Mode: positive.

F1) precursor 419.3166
+++ (50-100%): [149.0239 [C8H5O3+]]
++ (15-50%): [85.1022 [C6H13+] 127.1489 [C9H19+]]
+ (0-15%): [167.0345 [C8H7O4+] 293.1764 [C17H25O4+]]
ID: [M+H]+ of C26H42O4; a weak lead is Diisononyl phthalate, CC(C)CCCCCCOC(=O)c1ccccc1C(=O)OCCCCCCC(C)C or something close to it. Class: Benzene and substituted derivatives. It comes off at 17.7 min.
Possible structures for C26H42O4 [M+H]+ (probability): 43% Diisononyl phthalate, CC(C)CCCCCCOC(=O)c1ccccc1C(=O)OCCCCCCC(C)C | 6% Bis(3,5,5-trimethylhexyl) phthalate, CC(CCOC(=O)c1ccccc1C(=O)OCCC(C)CC(C)(C)C)CC(C)(C)C | 3% Di(2,6-dimethyl-4-heptyl) phthalate, CC(C)CC(CC(C)C)OC(=O)c1ccccc1C(=O)OC(CC(C)C)CC(C)C | 3% bis(4,6-dimethylheptyl) benzene-1,2-dicarboxylate, CC(C)CC(C)CCCOC(=O)c1ccccc1C(=O)OCCCC(C)CC(C)C | 45% other

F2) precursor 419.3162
+++ (50-100%): [149.0239 [C8H5O3+]]
++ (15-50%): [85.1019 [C6H13+] 127.1487 [C9H19+]]
+ (0-15%): [167.0339 [C8H7O4+] 293.1760]
ID: Likely formula C26H42O4 ([M+H]+, ion C26H43O4+). It comes off at 17.7 min.
Possible structures for C26H42O4 [M+H]+ (probability): 30% Diisononyl phthalate, CC(C)CCCCCCOC(=O)c1ccccc1C(=O)OCCCCCCC(C)C | 8% Bis(3,5,5-trimethylhexyl) phthalate, CC(CCOC(=O)c1ccccc1C(=O)OCCC(C)CC(C)(C)C)CC(C)(C)C | 4% Dinonyl phthalate, CCCCCCCCCOC(=O)c1ccccc1C(=O)OCCCCCCCCC | 58% other

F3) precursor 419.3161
+++ (50-100%): [149.0238 [C8H5O3+]]
++ (15-50%): [85.1019 [C6H13+] 127.1488 [C9H19+]]
+ (0-15%): [71.0861 [C5H11+] 167.0349 [C8H7O4+] 293.1764 [C17H25O4+]]
ID: Likely Diisononyl phthalate, CC(C)CCCCCCOC(=O)c1ccccc1C(=O)OCCCCCCC(C)C or a close isomer (C26H42O4, [M+H]+). It comes off at 17.8 min.
Possible structures for C26H42O4 [M+H]+ (probability): 75% Diisononyl phthalate, CC(C)CCCCCCOC(=O)c1ccccc1C(=O)OCCCCCCC(C)C | 8% Bis(3,5,5-trimethylhexyl) phthalate, CC(CCOC(=O)c1ccccc1C(=O)OCCC(C)CC(C)(C)C)CC(C)(C)C | 17% other

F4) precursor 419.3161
+++ (50-100%): [149.0238 [C8H5O3+]]
++ (15-50%): [85.1019 [C6H13+] 127.1487 [C9H19+]]
+ (0-15%): [71.0862 [C5H11+] 150.0275 167.0345 [C8H7O4+] 275.1649 293.1748]
ID: Likely Diisononyl phthalate, CC(C)CCCCCCOC(=O)c1ccccc1C(=O)OCCCCCCC(C)C or a close isomer (C26H42O4, [M+H]+). Class: Benzene and substituted derivatives. It comes off at 17.9 min.
Possible structures for C26H42O4 [M+H]+ (probability): 75% Diisononyl phthalate, CC(C)CCCCCCOC(=O)c1ccccc1C(=O)OCCCCCCC(C)C | 8% Bis(3,5,5-trimethylhexyl) phthalate, CC(CCOC(=O)c1ccccc1C(=O)OCCC(C)CC(C)(C)C)CC(C)(C)C | 17% other

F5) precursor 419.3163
+++ (50-100%): [149.0240 [C8H5O3+]]
++ (15-50%): [85.1020 [C6H13+] 127.1487 [C9H19+]]
+ (0-15%): [71.0862 [C5H11+] 150.0276 167.0346 [C8H7O4+] 293.1749]
ID: Likely Diisononyl phthalate, CC(C)CCCCCCOC(=O)c1ccccc1C(=O)OCCCCCCC(C)C or a close isomer (C26H42O4, [M+H]+). Class: Benzene and substituted derivatives. It comes off at 18.0 min.
Possible structures for C26H42O4 [M+H]+ (probability): 74% Diisononyl phthalate, CC(C)CCCCCCOC(=O)c1ccccc1C(=O)OCCCCCCC(C)C | 8% Bis(3,5,5-trimethylhexyl) phthalate, CC(CCOC(=O)c1ccccc1C(=O)OCCC(C)CC(C)(C)C)CC(C)(C)C | 18% other

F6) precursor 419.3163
+++ (50-100%): [149.0237 [C8H5O3+]]
++ (15-50%): [85.1019 [C6H13+] 127.1488 [C9H19+]]
+ (0-15%): [71.0861 [C5H11+] 167.0341 [C8H7O4+] 275.1648 293.1754 [C17H25O4+]]
ID: Likely Diisononyl phthalate, CC(C)CCCCCCOC(=O)c1ccccc1C(=O)OCCCCCCC(C)C or a close isomer (C26H42O4, [M+H]+). Class: Benzene and substituted derivatives. It comes off at 18.0 min.
Possible structures for C26H42O4 [M+H]+ (probability): 76% Diisononyl phthalate, CC(C)CCCCCCOC(=O)c1ccccc1C(=O)OCCCCCCC(C)C | 8% Bis(3,5,5-trimethylhexyl) phthalate, CC(CCOC(=O)c1ccccc1C(=O)OCCC(C)CC(C)(C)C)CC(C)(C)C | 16% other

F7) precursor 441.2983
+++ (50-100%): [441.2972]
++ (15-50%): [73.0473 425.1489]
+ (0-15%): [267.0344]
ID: Ion formula C26H42NaO4+; adduct and structure open. Another ion of the same compound would help confirm this. It comes off at 18.1 min.

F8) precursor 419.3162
+++ (50-100%): [149.0240 [C8H5O3+]]
++ (15-50%): [85.1019 [C6H13+] 127.1487 [C9H19+]]
+ (0-15%): [71.0862 [C5H11+] 121.0296 150.0274 167.0344 [C8H7O4+] 275.1644 293.1750]
ID: Likely Diisononyl phthalate, CC(C)CCCCCCOC(=O)c1ccccc1C(=O)OCCCCCCC(C)C or a close isomer (C26H42O4, [M+H]+). Class: Benzene and substituted derivatives. It comes off at 18.2 min.
Possible structures for C26H42O4 [M+H]+ (probability): 75% Diisononyl phthalate, CC(C)CCCCCCOC(=O)c1ccccc1C(=O)OCCCCCCC(C)C | 8% Bis(3,5,5-trimethylhexyl) phthalate, CC(CCOC(=O)c1ccccc1C(=O)OCCC(C)CC(C)(C)C)CC(C)(C)C | 17% other

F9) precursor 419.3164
+++ (50-100%): [149.0239 [C8H5O3+]]
++ (15-50%): [85.1020 [C6H13+] 127.1487 [C9H19+]]
+ (0-15%): [71.0861 [C5H11+] 121.0294 150.0273 167.0345 [C8H7O4+] 275.1652 293.1751]
ID: Likely Diisononyl phthalate, CC(C)CCCCCCOC(=O)c1ccccc1C(=O)OCCCCCCC(C)C or a close isomer (C26H42O4, [M+H]+). It comes off at 18.2 min.
Possible structures for C26H42O4 [M+H]+ (probability): 75% Diisononyl phthalate, CC(C)CCCCCCOC(=O)c1ccccc1C(=O)OCCCCCCC(C)C | 8% Bis(3,5,5-trimethylhexyl) phthalate, CC(CCOC(=O)c1ccccc1C(=O)OCCC(C)CC(C)(C)C)CC(C)(C)C | 17% other

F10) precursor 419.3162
+++ (50-100%): [149.0238 [C8H5O3+]]
++ (15-50%): [85.1019 [C6H13+] 127.1487 [C9H19+]]
+ (0-15%): [71.0860 [C5H11+] 121.0293 150.0273 167.0345 [C8H7O4+] 275.1644 293.1751]
ID: Likely Diisononyl phthalate, CC(C)CCCCCCOC(=O)c1ccccc1C(=O)OCCCCCCC(C)C or a close isomer (C26H42O4, [M+H]+). Class: Benzene and substituted derivatives. It comes off at 18.2 min.
Possible structures for C26H42O4 [M+H]+ (probability): 75% Diisononyl phthalate, CC(C)CCCCCCOC(=O)c1ccccc1C(=O)OCCCCCCC(C)C | 8% Bis(3,5,5-trimethylhexyl) phthalate, CC(CCOC(=O)c1ccccc1C(=O)OCCC(C)CC(C)(C)C)CC(C)(C)C | 17% other

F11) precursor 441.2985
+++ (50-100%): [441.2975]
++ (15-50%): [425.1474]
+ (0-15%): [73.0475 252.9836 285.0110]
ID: Ion formula C26H42NaO4+; adduct and structure open. Another ion of the same compound would help confirm this. It comes off at 18.4 min.

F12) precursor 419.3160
+++ (50-100%): [149.0240 [C8H5O3+]]
++ (15-50%): [85.1019 [C6H13+] 127.1487 [C9H19+]]
+ (0-15%): [71.0862 [C5H11+] 121.0295 150.0273 167.0346 275.1644 293.1752]
ID: Likely Diisononyl phthalate, CC(C)CCCCCCOC(=O)c1ccccc1C(=O)OCCCCCCC(C)C or a close isomer (C26H42O4, [M+H]+). Class: Benzene and substituted derivatives. It comes off at 18.5 min.
Possible structures for C26H42O4 [M+H]+ (probability): 75% Diisononyl phthalate, CC(C)CCCCCCOC(=O)c1ccccc1C(=O)OCCCCCCC(C)C | 8% Bis(3,5,5-trimethylhexyl) phthalate, CC(CCOC(=O)c1ccccc1C(=O)OCCC(C)CC(C)(C)C)CC(C)(C)C | 17% other

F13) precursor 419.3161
+++ (50-100%): [149.0240 [C8H5O3+]]
++ (15-50%): [85.1018 [C6H13+] 127.1487 [C9H19+]]
+ (0-15%): [71.0863 [C5H11+] 121.0292 150.0274 167.0346 275.1647 293.1754]
ID: Likely Diisononyl phthalate, CC(C)CCCCCCOC(=O)c1ccccc1C(=O)OCCCCCCC(C)C or a close isomer (C26H42O4, [M+H]+). Class: Benzene and substituted derivatives. It comes off at 18.5 min.
Possible structures for C26H42O4 [M+H]+ (probability): 75% Diisononyl phthalate, CC(C)CCCCCCOC(=O)c1ccccc1C(=O)OCCCCCCC(C)C | 8% Bis(3,5,5-trimethylhexyl) phthalate, CC(CCOC(=O)c1ccccc1C(=O)OCCC(C)CC(C)(C)C)CC(C)(C)C | 17% other

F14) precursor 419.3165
+++ (50-100%): [149.0238 [C8H5O3+]]
++ (15-50%): [85.1019 [C6H13+] 127.1487 [C9H19+]]
+ (0-15%): [71.0861 [C5H11+] 121.0292 150.0272 167.0345 [C8H7O4+] 275.1643 293.1753]
ID: Likely Diisononyl phthalate, CC(C)CCCCCCOC(=O)c1ccccc1C(=O)OCCCCCCC(C)C or a close isomer (C26H42O4, [M+H]+). Class: Benzene and substituted derivatives. It comes off at 18.5 min.
Possible structures for C26H42O4 [M+H]+ (probability): 75% Diisononyl phthalate, CC(C)CCCCCCOC(=O)c1ccccc1C(=O)OCCCCCCC(C)C | 8% Bis(3,5,5-trimethylhexyl) phthalate, CC(CCOC(=O)c1ccccc1C(=O)OCCC(C)CC(C)(C)C)CC(C)(C)C | 17% other

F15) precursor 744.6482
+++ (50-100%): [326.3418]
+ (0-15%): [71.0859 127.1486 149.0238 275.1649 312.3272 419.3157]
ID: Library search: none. Ranked ion formulas (unconfirmed): C47H86NO5+ (score 0.69, explains 100%). If right, neutral C47H82O5, [M+NH4]+. Under C47H86NO5+: fragment formulas: 419.3157 C26H43O4+, 326.3418 C21H44NO+, 275.1649 C17H23O3+, 149.0238 C8H5O3+, 127.1486 C9H19+. It comes off at 18.5 min.

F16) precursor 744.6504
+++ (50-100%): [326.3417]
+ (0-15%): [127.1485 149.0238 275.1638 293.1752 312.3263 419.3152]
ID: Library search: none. Ranked ion formulas (unconfirmed): C47H86NO5+ (score 0.63, explains 100%). If right, neutral C47H82O5, [M+NH4]+. Under C47H86NO5+: main product ions: 419.3152 C26H43O4+, 326.3417 C21H44NO+, 149.0238 C8H5O3+, 127.1485 C9H19+. It comes off at 18.5 min.

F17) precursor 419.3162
+++ (50-100%): [149.0239 [C8H5O3+]]
+ (0-15%): [71.0861 [C5H11+] 85.1019 [C6H13+] 121.0291 127.1486 [C9H19+] 150.0273 167.0343 275.1647 293.1750]
ID: Likely Diisononyl phthalate, CC(C)CCCCCCOC(=O)c1ccccc1C(=O)OCCCCCCC(C)C or a close isomer (C26H42O4, [M+H]+). Class: Benzene and substituted derivatives. It comes off at 18.7 min.
Possible structures for C26H42O4 [M+H]+ (probability): 75% Diisononyl phthalate, CC(C)CCCCCCOC(=O)c1ccccc1C(=O)OCCCCCCC(C)C | 8% Bis(3,5,5-trimethylhexyl) phthalate, CC(CCOC(=O)c1ccccc1C(=O)OCCC(C)CC(C)(C)C)CC(C)(C)C | 17% other

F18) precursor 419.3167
+++ (50-100%): [149.0237 [C8H5O3+]]
+ (0-15%): [71.0862 [C5H11+] 85.1019 [C6H13+] 121.0291 127.1487 [C9H19+] 150.0274 167.0344 275.1642 293.1750]
ID: Likely Diisononyl phthalate, CC(C)CCCCCCOC(=O)c1ccccc1C(=O)OCCCCCCC(C)C or a close isomer (C26H42O4, [M+H]+). It comes off at 18.8 min.
Possible structures for C26H42O4 [M+H]+ (probability): 75% Diisononyl phthalate, CC(C)CCCCCCOC(=O)c1ccccc1C(=O)OCCCCCCC(C)C | 8% Bis(3,5,5-trimethylhexyl) phthalate, CC(CCOC(=O)c1ccccc1C(=O)OCCC(C)CC(C)(C)C)CC(C)(C)C | 17% other

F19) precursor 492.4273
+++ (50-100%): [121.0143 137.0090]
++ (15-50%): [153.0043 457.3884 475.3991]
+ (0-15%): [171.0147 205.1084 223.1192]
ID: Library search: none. No formula scored well. Mass differences fit NH3 to 475.3991, H2O + NH3 to 457.3884. It comes off at 19.9 min.

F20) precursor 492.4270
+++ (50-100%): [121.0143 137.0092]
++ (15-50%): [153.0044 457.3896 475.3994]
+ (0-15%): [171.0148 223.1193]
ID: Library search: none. No formula scored well. Mass differences fit NH3 to 475.3994, H2O + NH3 to 457.3896. It comes off at 20.0 min.

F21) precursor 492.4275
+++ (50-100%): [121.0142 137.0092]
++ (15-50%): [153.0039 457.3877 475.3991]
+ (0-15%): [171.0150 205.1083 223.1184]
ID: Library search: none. No formula scored well. Mass differences fit NH3 to 475.3991, H2O + NH3 to 457.3877. It comes off at 20.0 min.

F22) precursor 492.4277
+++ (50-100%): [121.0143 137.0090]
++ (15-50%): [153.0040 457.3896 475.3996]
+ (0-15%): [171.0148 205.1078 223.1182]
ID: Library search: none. No formula scored well. Mass differences fit NH3 to 475.3996, H2O + NH3 to 457.3896. It comes off at 20.2 min.

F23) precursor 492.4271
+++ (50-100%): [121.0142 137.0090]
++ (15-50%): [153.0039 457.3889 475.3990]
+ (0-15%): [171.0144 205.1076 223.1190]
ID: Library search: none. No formula scored well. Mass differences fit NH3 to 475.3990, H2O + NH3 to 457.3889. It comes off at 20.2 min.

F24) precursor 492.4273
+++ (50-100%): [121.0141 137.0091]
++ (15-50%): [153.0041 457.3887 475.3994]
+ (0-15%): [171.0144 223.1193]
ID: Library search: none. No formula scored well. Mass differences fit NH3 to 475.3994, H2O + NH3 to 457.3887. It comes off at 20.3 min.

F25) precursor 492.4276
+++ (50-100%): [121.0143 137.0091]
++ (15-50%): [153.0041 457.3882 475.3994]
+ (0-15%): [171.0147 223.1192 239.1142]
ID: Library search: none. No formula scored well. Mass differences fit NH3 to 475.3994, H2O + NH3 to 457.3882. It comes off at 20.5 min.

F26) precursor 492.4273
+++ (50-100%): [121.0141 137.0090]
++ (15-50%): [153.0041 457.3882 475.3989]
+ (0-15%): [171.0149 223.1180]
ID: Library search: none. No formula scored well. Mass differences fit NH3 to 475.3989, H2O + NH3 to 457.3882. It comes off at 20.5 min.

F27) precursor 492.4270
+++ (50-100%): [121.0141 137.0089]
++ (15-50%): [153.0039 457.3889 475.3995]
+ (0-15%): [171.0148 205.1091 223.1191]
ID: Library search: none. No formula scored well. Mass differences fit NH3 to 475.3995, H2O + NH3 to 457.3889. It comes off at 20.5 min.

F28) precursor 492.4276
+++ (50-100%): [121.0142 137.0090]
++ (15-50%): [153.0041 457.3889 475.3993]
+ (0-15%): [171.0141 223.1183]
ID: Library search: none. No formula scored well. Mass differences fit NH3 to 475.3993, H2O + NH3 to 457.3889. It comes off at 20.7 min.

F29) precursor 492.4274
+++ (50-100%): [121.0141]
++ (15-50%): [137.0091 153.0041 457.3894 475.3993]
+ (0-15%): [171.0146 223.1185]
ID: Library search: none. No formula scored well. Mass differences fit NH3 to 475.3993, H2O + NH3 to 457.3894. It comes off at 20.8 min.

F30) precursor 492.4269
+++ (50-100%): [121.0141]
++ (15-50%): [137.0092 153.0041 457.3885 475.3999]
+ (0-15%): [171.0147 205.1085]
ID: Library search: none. No formula scored well. Mass differences fit NH3 to 475.3999, H2O + NH3 to 457.3885. It comes off at 21.0 min.

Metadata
MS platform: impact II
Sample: run type: blank
Project: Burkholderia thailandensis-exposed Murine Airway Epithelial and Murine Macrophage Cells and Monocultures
